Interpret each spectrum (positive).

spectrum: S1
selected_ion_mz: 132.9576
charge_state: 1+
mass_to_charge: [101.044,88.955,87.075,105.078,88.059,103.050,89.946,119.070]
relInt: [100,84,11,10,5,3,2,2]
Likely inorganic or metal-containing ion. A better scan would help confirm this. Elutes at 13.8 min.

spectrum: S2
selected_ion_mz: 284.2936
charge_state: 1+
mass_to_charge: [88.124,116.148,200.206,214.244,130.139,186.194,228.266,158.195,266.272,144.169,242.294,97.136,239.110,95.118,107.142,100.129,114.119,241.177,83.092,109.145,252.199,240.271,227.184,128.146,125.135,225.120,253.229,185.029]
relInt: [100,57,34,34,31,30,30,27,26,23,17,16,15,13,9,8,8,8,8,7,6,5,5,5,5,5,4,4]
Tentative composition C18H38NO+. A better scan would help confirm this. Much of the strong signal is not assigned to this ion. Elutes at 13.8 min.

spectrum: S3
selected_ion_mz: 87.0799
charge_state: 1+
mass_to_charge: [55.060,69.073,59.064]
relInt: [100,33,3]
Ion formula C5H11O+; adduct and structure open. A better scan would help confirm this. Much of the strong signal is not assigned to this ion. Elutes at 13.8 min.

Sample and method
Acquired on: LTQ Orbitrap Velos (Thermo Scientific)
Preparation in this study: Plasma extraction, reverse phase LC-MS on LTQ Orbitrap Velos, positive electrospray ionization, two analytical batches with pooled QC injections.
Run type: pooled QC
Dataset: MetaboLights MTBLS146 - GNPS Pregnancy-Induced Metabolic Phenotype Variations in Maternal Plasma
Keywords: Homo sapiens
Repository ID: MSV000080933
